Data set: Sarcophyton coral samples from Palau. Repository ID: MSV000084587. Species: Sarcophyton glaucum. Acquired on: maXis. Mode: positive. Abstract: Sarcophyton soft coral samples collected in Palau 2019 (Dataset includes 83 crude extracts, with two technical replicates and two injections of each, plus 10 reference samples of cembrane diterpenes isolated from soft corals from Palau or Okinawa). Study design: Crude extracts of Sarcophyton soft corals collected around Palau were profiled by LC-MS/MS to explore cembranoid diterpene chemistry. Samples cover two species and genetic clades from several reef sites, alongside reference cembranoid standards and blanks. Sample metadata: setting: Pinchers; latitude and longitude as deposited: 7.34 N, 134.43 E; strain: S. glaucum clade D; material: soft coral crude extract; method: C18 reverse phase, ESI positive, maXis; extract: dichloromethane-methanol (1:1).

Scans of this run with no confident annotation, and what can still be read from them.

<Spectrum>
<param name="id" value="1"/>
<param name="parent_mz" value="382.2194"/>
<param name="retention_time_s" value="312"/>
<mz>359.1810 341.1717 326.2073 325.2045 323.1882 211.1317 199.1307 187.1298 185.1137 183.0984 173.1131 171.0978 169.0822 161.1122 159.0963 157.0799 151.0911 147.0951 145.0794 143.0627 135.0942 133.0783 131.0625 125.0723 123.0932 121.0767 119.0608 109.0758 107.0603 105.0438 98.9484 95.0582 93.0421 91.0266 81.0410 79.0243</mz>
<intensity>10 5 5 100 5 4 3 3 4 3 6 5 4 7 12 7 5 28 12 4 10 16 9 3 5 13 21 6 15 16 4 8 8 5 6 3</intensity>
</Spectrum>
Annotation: Fragments with one fitting formula: 119.0608 C7H7N2+, 109.0758 C6H9N2+, 107.0603 C6H7N2+.

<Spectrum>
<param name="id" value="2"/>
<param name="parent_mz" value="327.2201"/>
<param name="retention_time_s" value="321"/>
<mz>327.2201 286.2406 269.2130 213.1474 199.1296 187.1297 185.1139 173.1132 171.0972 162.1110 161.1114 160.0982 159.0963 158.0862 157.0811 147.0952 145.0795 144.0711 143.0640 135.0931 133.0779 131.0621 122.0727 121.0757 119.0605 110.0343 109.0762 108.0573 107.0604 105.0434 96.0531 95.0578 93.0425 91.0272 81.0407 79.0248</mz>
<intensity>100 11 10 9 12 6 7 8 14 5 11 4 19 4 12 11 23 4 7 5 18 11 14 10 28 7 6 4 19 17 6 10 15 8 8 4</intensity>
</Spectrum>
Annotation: Fragments with one fitting formula: 119.0605 C7H7N2+, 109.0762 C6H9N2+, 107.0604 C6H7N2+.

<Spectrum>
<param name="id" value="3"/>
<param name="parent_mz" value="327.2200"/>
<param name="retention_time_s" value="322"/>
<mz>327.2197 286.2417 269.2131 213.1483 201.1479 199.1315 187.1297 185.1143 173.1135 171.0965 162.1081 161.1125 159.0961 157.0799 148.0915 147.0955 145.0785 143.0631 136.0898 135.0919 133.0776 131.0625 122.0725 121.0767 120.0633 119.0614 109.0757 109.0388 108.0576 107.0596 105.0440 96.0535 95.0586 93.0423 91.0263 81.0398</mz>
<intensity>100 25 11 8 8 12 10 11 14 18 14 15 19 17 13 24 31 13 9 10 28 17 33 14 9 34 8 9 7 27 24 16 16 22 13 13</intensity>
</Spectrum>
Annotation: Fragments with one fitting formula: 109.0757 C6H9N2+.
